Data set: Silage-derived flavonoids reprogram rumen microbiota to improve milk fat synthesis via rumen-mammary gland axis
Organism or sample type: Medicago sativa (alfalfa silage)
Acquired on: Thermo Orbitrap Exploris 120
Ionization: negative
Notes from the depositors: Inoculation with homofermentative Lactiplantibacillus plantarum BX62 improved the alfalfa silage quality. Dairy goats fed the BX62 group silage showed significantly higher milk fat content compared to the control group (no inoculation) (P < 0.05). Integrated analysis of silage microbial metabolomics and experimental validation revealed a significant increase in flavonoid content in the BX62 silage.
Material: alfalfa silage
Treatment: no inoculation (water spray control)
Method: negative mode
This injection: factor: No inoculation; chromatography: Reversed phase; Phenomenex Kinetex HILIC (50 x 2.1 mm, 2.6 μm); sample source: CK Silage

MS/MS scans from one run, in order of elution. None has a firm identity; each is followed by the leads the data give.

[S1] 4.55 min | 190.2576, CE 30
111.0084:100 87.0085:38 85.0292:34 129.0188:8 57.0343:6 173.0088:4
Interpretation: No annotation.

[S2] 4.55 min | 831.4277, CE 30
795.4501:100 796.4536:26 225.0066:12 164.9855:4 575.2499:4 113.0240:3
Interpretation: Neutral losses: HCl to 795.4501. Likely formula C42H68O14 ([M+Cl]-, ion C42H68ClO14-). Another ion of the same compound would help confirm this.

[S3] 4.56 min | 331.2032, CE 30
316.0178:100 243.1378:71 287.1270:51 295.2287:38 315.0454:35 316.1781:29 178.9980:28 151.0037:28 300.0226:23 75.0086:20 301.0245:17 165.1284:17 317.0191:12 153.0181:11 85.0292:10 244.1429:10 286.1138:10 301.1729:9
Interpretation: Fragment formulas: 165.1284 C11H17O-, 85.0292 C4H5O2-, 75.0086 C2H3O3-. Tentative composition C18H32ClO3-.

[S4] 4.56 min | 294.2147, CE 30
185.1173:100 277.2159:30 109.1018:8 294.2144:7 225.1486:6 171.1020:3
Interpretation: A weak lead: FA 18:3;O, C18H30O3, [M-H]-. The selected precursor is its M+1 isotope peak.

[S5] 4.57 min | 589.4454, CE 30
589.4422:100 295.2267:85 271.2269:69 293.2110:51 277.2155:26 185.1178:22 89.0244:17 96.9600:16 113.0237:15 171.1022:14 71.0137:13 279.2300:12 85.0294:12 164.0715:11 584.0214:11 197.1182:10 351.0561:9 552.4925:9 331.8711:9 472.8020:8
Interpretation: Tentative composition C36H61O6-. This scan alone may not settle the call.

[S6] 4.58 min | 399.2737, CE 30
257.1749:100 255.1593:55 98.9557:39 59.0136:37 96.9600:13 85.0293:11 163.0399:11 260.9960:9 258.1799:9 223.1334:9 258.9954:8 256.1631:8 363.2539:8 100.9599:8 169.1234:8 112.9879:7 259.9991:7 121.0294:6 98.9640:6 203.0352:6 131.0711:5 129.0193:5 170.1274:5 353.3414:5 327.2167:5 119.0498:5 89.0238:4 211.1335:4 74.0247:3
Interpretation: Tentative composition C22H39O6-.

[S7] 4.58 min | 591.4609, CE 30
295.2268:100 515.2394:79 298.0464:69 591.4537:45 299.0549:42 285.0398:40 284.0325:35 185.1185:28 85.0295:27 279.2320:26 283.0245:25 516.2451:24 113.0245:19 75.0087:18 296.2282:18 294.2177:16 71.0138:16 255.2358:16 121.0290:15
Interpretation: Tentative composition C36H63O6-. This scan alone may not settle the call.

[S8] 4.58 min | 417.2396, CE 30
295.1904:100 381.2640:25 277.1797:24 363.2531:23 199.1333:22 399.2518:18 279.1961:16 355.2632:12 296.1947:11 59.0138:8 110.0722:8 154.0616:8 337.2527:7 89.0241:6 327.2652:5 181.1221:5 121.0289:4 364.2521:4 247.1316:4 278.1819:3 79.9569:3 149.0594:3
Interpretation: Neutral losses: HCl to 381.2640. Tentative composition C22H38ClO5-. Another ion of the same compound would help confirm this.
